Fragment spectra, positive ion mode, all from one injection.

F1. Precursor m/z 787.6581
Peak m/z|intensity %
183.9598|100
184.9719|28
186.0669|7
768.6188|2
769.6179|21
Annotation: Ion formula probably C45H90N2O6P+. What was isolated is the M+2 isotope of that ion. Observed at 22.2 min.

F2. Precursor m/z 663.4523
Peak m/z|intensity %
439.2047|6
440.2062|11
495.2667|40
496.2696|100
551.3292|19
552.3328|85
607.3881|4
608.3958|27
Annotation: Likely Tris(2,4-di-tert-butylphenyl)phosphate, CC(C)(C)c1ccc(OP(=O)(Oc2ccc(C(C)(C)C)cc2C(C)(C)C)Oc2ccc(C(C)(C)C)cc2C(C)(C)C)c(C(C)(C)C)c1 (C42H63O4P, [M+H]+). Observed at 21.2 min.

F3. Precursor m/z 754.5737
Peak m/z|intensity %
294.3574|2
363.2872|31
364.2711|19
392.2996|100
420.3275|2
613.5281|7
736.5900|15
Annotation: Ion formula C43H81NO7P+; adduct and structure open. Observed at 22.6 min.

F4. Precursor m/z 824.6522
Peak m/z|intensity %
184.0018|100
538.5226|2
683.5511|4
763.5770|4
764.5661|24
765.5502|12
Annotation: Ion formula probably C48H91NO7P+. This scan alone may not settle the call. Observed at 23.0 min.

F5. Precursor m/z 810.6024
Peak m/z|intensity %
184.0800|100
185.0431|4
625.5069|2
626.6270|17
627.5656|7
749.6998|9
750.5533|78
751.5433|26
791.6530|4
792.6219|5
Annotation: Ion formula probably C46H85NO8P+. This scan alone may not settle the call. Observed at 21.3 min.

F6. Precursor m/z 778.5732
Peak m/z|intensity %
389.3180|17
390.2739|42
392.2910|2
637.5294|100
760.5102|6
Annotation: Ion formula probably C45H81NO7P+. Observed at 21.7 min.

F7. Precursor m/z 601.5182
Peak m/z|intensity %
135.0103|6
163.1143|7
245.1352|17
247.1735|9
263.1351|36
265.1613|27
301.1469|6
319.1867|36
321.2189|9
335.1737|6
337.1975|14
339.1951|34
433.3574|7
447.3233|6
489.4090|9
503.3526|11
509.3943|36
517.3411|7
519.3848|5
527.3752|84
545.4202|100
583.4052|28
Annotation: Ion formula probably C39H69O4+. This scan alone may not settle the call. Much of the strong signal is not assigned to this ion. Observed at 22.5 min.

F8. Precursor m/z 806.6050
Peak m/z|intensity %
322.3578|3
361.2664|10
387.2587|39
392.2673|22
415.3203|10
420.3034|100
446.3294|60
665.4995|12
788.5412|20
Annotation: Ion formula C47H85NO7P+; adduct and structure open. This scan alone may not settle the call. Observed at 23.1 min.

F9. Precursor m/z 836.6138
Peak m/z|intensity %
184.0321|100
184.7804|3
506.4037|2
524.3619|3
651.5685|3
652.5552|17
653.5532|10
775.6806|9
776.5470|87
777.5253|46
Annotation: Ion formula probably C48H87NO8P+. This scan alone may not settle the call. Observed at 21.4 min.

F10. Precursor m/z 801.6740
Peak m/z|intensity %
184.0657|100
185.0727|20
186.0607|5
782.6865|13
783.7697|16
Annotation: A weak lead: SM 41:2;O2, C46H91N2O6P, [M+H]+. What was isolated is the M+2 isotope of that ion. Estimated probability 0.61. Observed at 23.0 min.

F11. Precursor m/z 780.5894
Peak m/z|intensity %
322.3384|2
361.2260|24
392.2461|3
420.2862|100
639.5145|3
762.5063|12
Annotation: A weak lead: PE 40:3, C45H84NO8P, [M+H-H2O]+. This scan alone may not settle the call. Estimated probability 0.69. Observed at 23.0 min.
Annotated peaks: m/z 420.2862 C21H43NO5P+ | m/z 361.2260 C21H31NO4+•

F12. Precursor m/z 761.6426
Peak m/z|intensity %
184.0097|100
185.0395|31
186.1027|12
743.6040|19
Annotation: Ion formula probably C43H88N2O6P+. What was isolated is the M+2 isotope of that ion. Observed at 22.1 min.

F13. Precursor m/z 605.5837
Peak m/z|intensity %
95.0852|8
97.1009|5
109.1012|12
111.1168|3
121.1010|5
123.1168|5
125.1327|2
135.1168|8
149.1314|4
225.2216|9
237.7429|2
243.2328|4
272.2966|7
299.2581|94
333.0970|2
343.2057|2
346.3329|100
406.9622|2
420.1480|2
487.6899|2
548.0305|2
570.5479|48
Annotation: Losses from the precursor: H2O + NH3 to 570.5479. By mass alone: 135.1168 C10H15+, 123.1168 C9H15+, 109.1012 C8H13+, 97.1009 C7H13+, 95.0852 C7H11+. Observed at 22.6 min.

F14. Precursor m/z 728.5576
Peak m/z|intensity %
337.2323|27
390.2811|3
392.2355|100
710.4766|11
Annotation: Ion formula probably C41H79NO7P+. This scan alone may not settle the call. Estimated probability 0.70. Observed at 22.1 min.
Annotated peaks: m/z 392.2355 C22H35NO3P+

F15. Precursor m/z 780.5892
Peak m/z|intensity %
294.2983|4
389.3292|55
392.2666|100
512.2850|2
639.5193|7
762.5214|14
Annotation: Ion formula probably C45H83NO7P+. Observed at 22.7 min.

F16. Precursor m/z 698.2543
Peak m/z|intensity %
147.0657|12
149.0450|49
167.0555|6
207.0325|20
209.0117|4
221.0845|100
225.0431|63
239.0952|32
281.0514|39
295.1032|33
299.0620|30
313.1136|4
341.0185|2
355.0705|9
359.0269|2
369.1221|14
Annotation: By mass alone: 149.0450 C5H9O5+, 147.0657 C6H11O4+. Observed at 23.1 min.

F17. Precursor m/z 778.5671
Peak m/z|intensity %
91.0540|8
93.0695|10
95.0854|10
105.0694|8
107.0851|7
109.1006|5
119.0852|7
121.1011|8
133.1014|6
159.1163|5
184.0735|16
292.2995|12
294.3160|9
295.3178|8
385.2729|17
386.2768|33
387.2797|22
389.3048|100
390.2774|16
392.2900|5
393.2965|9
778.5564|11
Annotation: By mass alone: 133.1014 C10H13+, 121.1011 C9H13+, 119.0852 C9H11+, 107.0851 C8H11+, 105.0694 C8H9+, 95.0854 C7H11+, 93.0695 C7H9+, 91.0540 C7H7+. Observed at 21.5 min.

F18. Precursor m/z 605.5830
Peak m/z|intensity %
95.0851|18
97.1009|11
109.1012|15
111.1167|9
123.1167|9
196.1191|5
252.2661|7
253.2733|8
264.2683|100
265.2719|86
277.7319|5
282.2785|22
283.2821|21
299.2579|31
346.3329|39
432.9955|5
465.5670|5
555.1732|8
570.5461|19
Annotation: Losses from the precursor: H2O + NH3 to 570.5461. By mass alone: 123.1167 C9H15+, 111.1167 C8H15+, 109.1012 C8H13+, 97.1009 C7H13+, 95.0851 C7H11+. Observed at 22.8 min.

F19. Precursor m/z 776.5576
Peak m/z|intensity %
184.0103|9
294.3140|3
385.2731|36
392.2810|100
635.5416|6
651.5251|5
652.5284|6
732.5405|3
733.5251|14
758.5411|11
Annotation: A weak lead: PE O-40:7, C45H78NO7P, [M+H]+. This scan alone may not settle the call. Estimated probability 0.68. Observed at 21.7 min.
Annotated peaks: m/z 635.5416 C43H71O3+ | m/z 392.2810 C23H38NO4+ | m/z 385.2731 C25H37O3+

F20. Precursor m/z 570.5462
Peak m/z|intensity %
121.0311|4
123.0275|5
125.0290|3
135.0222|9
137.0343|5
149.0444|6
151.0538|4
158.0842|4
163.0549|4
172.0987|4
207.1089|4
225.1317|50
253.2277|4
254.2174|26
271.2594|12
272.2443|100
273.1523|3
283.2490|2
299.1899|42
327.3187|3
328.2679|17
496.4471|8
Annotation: Ion formula probably C35H72NO4+. This scan alone may not settle the call. Much of the strong signal is not assigned to this ion. Observed at 22.6 min.

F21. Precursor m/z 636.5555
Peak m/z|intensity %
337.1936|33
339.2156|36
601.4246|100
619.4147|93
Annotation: Ion formula C39H74NO5+; adduct and structure open. This scan alone may not settle the call. Much of the strong signal is not assigned to this ion. Observed at 22.5 min.

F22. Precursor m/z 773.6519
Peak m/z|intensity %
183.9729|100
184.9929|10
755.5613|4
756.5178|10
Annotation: Ion formula probably C44H90N2O6P+. This scan alone may not settle the call. Much of the strong signal is not assigned to this ion. Observed at 22.8 min.

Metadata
Species: Homo sapiens
Acquired on: LTQ Velos ETD
Material: blood plasma
Method: LC-MS/MS lipidomics positive mode
Clinical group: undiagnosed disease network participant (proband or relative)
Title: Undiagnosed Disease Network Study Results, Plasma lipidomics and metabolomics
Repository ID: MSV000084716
